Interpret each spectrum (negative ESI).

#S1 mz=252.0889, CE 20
94.030 | 1000 <C5H4NO->
252.087 | 538 <C12H14NO5- precursor>
178.087 | 424 <C10H12NO2->
194.046 | 153 <C9H8NO4->
165.001 | 77
124.040 | 76 <C6H6NO2->
96.045 | 63 <C5H6NO->
150.056 | 62 <C8H8NO2->
208.096 | 49
160.077 | 49 <C10H10NO->
126.905 | 30
150.092 | 26
208.990 | 24
Annotation: Ion formula probably C12H14NO5-.

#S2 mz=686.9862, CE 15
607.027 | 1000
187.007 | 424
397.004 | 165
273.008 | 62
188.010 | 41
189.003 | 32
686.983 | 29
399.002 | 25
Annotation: Losses from the precursor: SO3 to 607.027. Candidate ion formulas, none certain: C17H21O25P2- (100% of fragment height). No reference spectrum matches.

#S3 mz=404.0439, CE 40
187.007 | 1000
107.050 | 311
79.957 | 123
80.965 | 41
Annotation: Candidate ion formulas, none certain: C19H15FNO4S2- (100% of fragment height). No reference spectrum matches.

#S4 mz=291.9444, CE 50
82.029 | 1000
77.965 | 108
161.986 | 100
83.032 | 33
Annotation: Reads as inorganic or metal-containing ion. This scan alone may not settle the call.

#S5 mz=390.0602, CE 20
390.059 | 1000 <C17H16N3O4S2- precursor>
310.102 | 148 <C17H16N3OS->
187.007 | 26 <C7H7O4S->
113.024 | 12 <C5H5O3->
79.957 | 12
309.999 | 8
Annotation: Likely formula C17H17N3O4S2 ([M-H]-, ion C17H16N3O4S2-). This scan alone may not settle the call.
Structure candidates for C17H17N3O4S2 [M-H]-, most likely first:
O=S(=O)(O)Oc1ccc2c(c1)Sc1ccccc1C(N1CCNCC1)=N2 (in silico), p=20%
other, p=80%

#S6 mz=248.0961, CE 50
119.053 | 1000 <C5H11OS->
154.027 | 149
93.034 | 141 <C6H5O->
139.003 | 132
125.024 | 103 <C6H5O3->
79.957 | 95
148.969 | 92
164.964 | 88
73.011 | 77 <C3H5S->
173.964 | 64
120.056 | 50
152.917 | 46
117.037 | 44 <C5H9OS->
80.965 | 36
151.027 | 28
111.008 | 23
Annotation: Likely formula C10H19NO4S ([M-H]-, ion C10H18NO4S-). Likely class: Carboxylic acids and derivatives. This scan alone may not settle the call.
Structure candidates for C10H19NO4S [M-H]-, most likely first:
N-acetylfelinine*, CC(=O)NC(CSC(C)(C)CCO)C(=O)O, p=13%
2-acetamido-3-(5-hydroxypentylsulfanyl)propanoic acid, CC(=O)NC(CSCCCCCO)C(=O)O (in silico), p=3%
other, p=84%

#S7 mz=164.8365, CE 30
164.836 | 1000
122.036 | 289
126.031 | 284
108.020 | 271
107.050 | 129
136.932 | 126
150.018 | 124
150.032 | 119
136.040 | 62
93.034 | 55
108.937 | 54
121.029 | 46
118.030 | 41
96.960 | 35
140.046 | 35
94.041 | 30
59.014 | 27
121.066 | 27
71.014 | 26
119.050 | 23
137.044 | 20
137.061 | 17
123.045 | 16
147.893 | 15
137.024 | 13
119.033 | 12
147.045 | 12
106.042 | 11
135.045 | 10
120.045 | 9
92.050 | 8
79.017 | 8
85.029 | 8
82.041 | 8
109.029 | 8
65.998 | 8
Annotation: No confident formula. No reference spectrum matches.

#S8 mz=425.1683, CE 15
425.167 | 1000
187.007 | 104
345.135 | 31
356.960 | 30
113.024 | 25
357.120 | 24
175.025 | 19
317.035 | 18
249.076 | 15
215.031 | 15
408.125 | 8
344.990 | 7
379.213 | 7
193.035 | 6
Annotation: By mass alone: 113.024 C5H5O3-. Candidate ion formulas, none certain: C18H25N4O8- (70% of fragment height). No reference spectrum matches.

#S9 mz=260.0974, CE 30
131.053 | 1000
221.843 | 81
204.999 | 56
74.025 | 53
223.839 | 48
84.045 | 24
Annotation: Losses from the precursor: C5H7NO3 to 131.053. By mass alone: 74.025 C2H4NO2-. Candidate ion formulas, none certain: C11H18NO4S- (65% of fragment height). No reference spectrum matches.

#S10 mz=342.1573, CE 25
311.114 | 1000 <C15H19O7->
167.035 | 387 <C8H7O4->
199.098 | 286 <C10H15O4->
255.124 | 155 <C13H19O5->
342.156 | 143 <C16H24NO7- precursor>
149.024 | 105 <C8H5O3->
267.124 | 105 <C14H19O5->
113.024 | 77 <C5H5O3->
211.025 | 76 <C9H7O6->
99.009 | 60 <C4H3O3->
205.123 | 37
194.054 | 36
187.007 | 34
155.035 | 34
85.029 | 33
293.103 | 31
167.071 | 27
241.108 | 27
123.045 | 25
166.059 | 20
59.014 | 20
Annotation: Ion formula probably C16H24NO7-.

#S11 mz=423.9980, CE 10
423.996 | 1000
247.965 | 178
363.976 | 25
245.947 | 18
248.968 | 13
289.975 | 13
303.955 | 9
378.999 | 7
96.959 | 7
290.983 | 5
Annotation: Reads as inorganic or metal-containing ion.

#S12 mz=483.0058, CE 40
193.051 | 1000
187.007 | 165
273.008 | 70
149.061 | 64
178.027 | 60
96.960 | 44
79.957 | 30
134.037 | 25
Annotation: Candidate ion formulas, none certain: C19H15O11S2- (100% of fragment height). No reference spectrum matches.

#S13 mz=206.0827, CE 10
206.082 | 1000 <C11H12NO3- precursor>
162.983 | 23
162.092 | 14 <C10H12NO->
119.050 | 11 <C8H7O->
162.056 | 11 <C9H8NO2->
191.059 | 7 <C10H9NO3-•>
161.046 | 7
120.046 | 7 <C7H6NO->
125.873 | 5
Annotation: The ion is C11H12NO3-.

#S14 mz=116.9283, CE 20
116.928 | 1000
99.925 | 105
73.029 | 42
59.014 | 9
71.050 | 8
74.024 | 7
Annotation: No confident formula. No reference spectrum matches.

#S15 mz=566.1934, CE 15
187.007 | 1000 <C5HF2N4O2->
189.003 | 85 <C5F3N4O->
188.010 | 47
190.006 | 42
Annotation: Likely formula C28H25F4N7O2 ([M-H]-, ion C28H24F4N7O2-).
Structure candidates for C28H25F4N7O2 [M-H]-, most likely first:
Cc1cc(C(=O)Nc2cc(C(F)(F)F)ccn2)cc(F)c1-c1nc(C2CCC3CCC(=O)N3C2)n2ccnc(N)c12, p=9%
Nc1nccn2c(C3CCC4CCCC(=O)N4C3)nc(-c3ccc(C(=O)Nc4cc(C(F)(F)F)ccn4)cc3F)c12, p=5%
other, p=86%

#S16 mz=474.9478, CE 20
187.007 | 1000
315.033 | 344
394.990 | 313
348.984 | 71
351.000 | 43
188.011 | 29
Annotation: The ion is C16H11O11S3-.

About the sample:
Organism listed for the study: Homo sapiens
Project: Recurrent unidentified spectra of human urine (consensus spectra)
